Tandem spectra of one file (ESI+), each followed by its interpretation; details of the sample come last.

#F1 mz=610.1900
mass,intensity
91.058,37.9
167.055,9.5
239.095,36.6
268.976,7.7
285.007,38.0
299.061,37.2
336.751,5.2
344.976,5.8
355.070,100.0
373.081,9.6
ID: Reads as siloxane background ion. It comes off at 7.9 min.

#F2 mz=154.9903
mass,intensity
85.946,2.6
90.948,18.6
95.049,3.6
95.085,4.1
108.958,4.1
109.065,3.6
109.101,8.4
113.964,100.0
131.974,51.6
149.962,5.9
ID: Likely iron adduct ion: FeC4H7N2O+. It comes off at 8.8 min.

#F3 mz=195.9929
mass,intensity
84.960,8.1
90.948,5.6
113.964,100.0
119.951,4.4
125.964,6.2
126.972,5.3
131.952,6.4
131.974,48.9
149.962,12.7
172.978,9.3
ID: Reads as inorganic or metal-containing ion. It comes off at 7.8 min.

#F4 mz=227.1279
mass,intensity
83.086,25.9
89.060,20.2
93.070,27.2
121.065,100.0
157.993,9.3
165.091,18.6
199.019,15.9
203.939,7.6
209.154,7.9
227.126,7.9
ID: Likely formula C12H18O4 ([M+H]+, ion C12H19O4+). It comes off at 8.2 min.
Peak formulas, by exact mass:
  83.086 C6H11+
  89.060 C4H9O2+
  93.070 C7H9+
  121.065 C8H9O+
  165.091 C10H13O2+
  227.126 precursor
Chance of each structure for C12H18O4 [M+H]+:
  2-[2-(2-phenoxyethoxy)ethoxy]ethanol, OCCOCCOCCOc1ccccc1 27%
  other 73%

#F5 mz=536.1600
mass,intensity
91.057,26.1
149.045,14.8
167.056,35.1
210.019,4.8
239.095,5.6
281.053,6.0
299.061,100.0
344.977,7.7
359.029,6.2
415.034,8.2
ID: Reads as siloxane background ion. It comes off at 9.0 min.

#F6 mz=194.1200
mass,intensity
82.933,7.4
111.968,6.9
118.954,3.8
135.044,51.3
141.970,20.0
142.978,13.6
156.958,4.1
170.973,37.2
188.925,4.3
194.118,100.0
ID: Ion formula probably C11H16NO2+. It comes off at 7.9 min.

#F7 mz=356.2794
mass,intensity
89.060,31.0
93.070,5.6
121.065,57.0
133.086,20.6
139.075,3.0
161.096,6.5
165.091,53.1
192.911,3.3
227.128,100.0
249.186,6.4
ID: [M+NH4]+ of C20H34O4; a weak lead is CC(C)(C)CC(C)(C)c1ccc(OCCOCCOCCO)cc1 or something close to it. It comes off at 8.4 min.
Peak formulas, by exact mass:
  93.070 C7H9+
  121.065 C8H9O+
  161.096 C11H13O+
  165.091 C10H13O2+
  227.128 C12H19O4+
Chance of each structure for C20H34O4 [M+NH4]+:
  CC(C)(C)CC(C)(C)c1ccc(OCCOCCOCCO)cc1 37%
  CCCCCC(C)(C)c1ccc(OCCOCCOCCO)cc1 6%
  other 57%

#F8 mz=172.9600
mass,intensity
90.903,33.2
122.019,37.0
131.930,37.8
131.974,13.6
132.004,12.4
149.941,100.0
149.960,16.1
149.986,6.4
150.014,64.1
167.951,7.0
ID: Reads as inorganic or metal-containing ion. It comes off at 7.9 min.

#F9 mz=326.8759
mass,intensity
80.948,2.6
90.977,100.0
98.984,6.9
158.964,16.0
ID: Reads as inorganic or metal-containing ion. It comes off at 7.7 min.

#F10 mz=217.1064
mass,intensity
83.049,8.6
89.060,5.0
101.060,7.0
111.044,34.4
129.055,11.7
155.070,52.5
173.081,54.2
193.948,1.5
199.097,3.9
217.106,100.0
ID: [M+H]+ of C10H16O5; a weak lead is Lactone G (AA-DEG), O=C1CCCCC(=O)OCCOCCO1 or something close to it. It comes off at 8.2 min.
Peak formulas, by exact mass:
  83.049 C5H7O+
  89.060 C4H9O2+
  101.060 C5H9O2+
  111.044 C6H7O2+
  129.055 C6H9O3+
  155.070 C8H11O3+
  173.081 C8H13O4+
  199.097 C10H15O4+
  217.106 precursor
Chance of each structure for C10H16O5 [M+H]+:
  Lactone G (AA-DEG), O=C1CCCCC(=O)OCCOCCO1 31%
  other 69%

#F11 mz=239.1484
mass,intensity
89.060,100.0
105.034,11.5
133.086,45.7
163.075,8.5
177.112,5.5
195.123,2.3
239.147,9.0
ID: Likely pentaethylene glycol, OCCOCCOCCOCCOCCO or a close isomer (C10H22O6, [M+H]+). It comes off at 8.1 min.
Peak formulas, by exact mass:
  89.060 C4H9O2+
  105.034 C7H5O+
  133.086 C6H13O3+
  177.112 C8H17O4+
  239.147 precursor
Chance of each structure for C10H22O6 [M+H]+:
  pentaethylene glycol, OCCOCCOCCOCCOCCO 41%
  other 59%

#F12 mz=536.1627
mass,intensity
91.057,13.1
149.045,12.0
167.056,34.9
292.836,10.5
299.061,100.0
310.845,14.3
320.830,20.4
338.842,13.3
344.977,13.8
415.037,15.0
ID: Reads as siloxane background ion. It comes off at 7.8 min.

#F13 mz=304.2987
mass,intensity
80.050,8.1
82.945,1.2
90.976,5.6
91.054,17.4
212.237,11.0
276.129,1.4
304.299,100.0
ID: [M]+ of C21H38N; a weak lead is Benzododecinium, CCCCCCCCCCCC[N+](C)(C)Cc1ccccc1 or something close to it. It comes off at 7.7 min.
Peak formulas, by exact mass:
  80.050 C5H6N+
  91.054 C7H7+
  212.237 C14H30N+
  304.299 precursor
Chance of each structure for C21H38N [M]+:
  Benzododecinium, CCCCCCCCCCCC[N+](C)(C)Cc1ccccc1 50%
  Cetylpyridinium, CCCCCCCCCCCCCCCC[n+]1ccccc1 10%
  other 40%

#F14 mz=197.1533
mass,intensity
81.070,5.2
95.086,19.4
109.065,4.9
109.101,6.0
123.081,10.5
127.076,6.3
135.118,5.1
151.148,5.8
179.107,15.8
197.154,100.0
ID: Likely formula C12H20O2 ([M+H]+, ion C12H21O2+). It comes off at 8.8 min.
Peak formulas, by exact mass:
  81.070 C6H9+
  95.086 C7H11+
  109.065 C7H9O+
  109.101 C8H13+
  123.081 C8H11O+
  127.076 C7H11O2+
  135.118 C10H15+
  151.148 C11H19+
  197.154 precursor

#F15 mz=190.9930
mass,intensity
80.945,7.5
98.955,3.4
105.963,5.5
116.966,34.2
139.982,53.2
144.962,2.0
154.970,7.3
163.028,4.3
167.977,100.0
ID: Reads as inorganic or metal-containing ion. It comes off at 8.8 min.

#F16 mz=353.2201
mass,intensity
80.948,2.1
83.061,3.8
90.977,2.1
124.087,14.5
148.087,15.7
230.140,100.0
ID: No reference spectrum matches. Formula candidates: C22H29N2O2+ (84% of fragment height). It comes off at 7.7 min.

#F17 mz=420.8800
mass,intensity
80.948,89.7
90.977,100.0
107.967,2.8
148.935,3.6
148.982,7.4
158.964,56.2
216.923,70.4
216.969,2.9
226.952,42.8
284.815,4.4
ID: Reads as inorganic or metal-containing ion. It comes off at 7.7 min.

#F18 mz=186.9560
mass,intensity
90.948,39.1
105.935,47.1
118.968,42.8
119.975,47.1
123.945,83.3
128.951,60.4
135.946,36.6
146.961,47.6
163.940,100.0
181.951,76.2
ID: Reads as inorganic or metal-containing ion. It comes off at 8.9 min.

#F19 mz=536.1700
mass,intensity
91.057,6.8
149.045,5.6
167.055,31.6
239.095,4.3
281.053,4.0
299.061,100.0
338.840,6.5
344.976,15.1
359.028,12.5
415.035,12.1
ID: Reads as siloxane background ion. It comes off at 8.0 min.

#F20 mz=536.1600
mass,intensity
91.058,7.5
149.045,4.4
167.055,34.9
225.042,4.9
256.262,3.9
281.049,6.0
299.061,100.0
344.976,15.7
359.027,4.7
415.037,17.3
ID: Reads as siloxane background ion. It comes off at 8.3 min.

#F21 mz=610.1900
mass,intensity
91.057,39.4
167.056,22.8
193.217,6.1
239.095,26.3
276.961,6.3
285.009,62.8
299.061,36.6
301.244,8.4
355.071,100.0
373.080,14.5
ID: Reads as siloxane background ion. It comes off at 8.3 min.

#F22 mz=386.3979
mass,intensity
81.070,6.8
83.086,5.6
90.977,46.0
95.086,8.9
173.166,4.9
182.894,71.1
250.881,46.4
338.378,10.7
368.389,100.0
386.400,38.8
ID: Ion formula probably C24H52NO2+. Much of the strong signal is not assigned to this ion. It comes off at 7.7 min.

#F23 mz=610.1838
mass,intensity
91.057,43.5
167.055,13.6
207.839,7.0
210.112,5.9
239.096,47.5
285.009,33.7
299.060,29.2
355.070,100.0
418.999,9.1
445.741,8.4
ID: Reads as siloxane background ion. It comes off at 8.5 min.

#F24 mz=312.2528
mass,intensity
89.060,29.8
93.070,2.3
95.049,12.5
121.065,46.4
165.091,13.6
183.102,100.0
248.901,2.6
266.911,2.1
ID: [M+NH4]+ of C18H30O3; a weak lead is NP-40, CC(C)(C)CC(C)(C)c1ccc(OCCOCCO)cc1 or something close to it. It comes off at 8.9 min.
Peak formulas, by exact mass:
  95.049 C6H7O+
  121.065 C8H9O+
  165.091 C10H13O2+
  183.102 C10H15O3+
Chance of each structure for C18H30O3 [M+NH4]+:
  NP-40, CC(C)(C)CC(C)(C)c1ccc(OCCOCCO)cc1 44%
  other 56%

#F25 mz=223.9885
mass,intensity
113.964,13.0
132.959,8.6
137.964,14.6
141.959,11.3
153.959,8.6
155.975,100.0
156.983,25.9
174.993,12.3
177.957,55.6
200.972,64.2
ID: Reads as inorganic or metal-containing ion. It comes off at 8.4 min.

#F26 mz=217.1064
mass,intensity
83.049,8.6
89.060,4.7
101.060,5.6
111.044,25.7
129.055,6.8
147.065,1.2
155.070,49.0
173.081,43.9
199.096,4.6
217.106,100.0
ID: [M+H]+ of C10H16O5; a weak lead is Lactone G (AA-DEG), O=C1CCCCC(=O)OCCOCCO1 or something close to it. It comes off at 8.8 min.
Peak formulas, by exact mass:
  83.049 C5H7O+
  89.060 C4H9O2+
  101.060 C5H9O2+
  111.044 C6H7O2+
  129.055 C6H9O3+
  155.070 C8H11O3+
  173.081 C8H13O4+
  199.096 C10H15O4+
  217.106 precursor
Chance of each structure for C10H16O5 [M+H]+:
  Lactone G (AA-DEG), O=C1CCCCC(=O)OCCOCCO1 31%
  other 69%

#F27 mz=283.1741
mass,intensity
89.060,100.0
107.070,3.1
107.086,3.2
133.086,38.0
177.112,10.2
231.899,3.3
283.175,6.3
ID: Likely Hexaethylene glycol, OCCOCCOCCOCCOCCOCCO or a close isomer (C12H26O7, [M+H]+). It comes off at 8.3 min.
Peak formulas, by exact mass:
  89.060 C4H9O2+
  133.086 C6H13O3+
  177.112 C8H17O4+
  283.175 precursor
Chance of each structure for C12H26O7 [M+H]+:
  Hexaethylene glycol, OCCOCCOCCOCCOCCOCCO 41%
  other 59%

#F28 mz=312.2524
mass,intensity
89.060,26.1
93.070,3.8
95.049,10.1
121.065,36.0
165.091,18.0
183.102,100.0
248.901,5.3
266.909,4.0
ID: [M+NH4]+ of C18H30O3; a weak lead is NP-40, CC(C)(C)CC(C)(C)c1ccc(OCCOCCO)cc1 or something close to it. It comes off at 8.2 min.
Peak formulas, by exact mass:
  95.049 C6H7O+
  121.065 C8H9O+
  165.091 C10H13O2+
  183.102 C10H15O3+
Chance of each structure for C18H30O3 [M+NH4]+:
  NP-40, CC(C)(C)CC(C)(C)c1ccc(OCCOCCO)cc1 43%
  other 57%

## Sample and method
Mass spectrometer: Q-Exactive
Run type: blank
Study: Methylobacter Natural Product Discovery
Keywords: Natural Products, Mass spectrometry, MS/MS, Discovery
Repository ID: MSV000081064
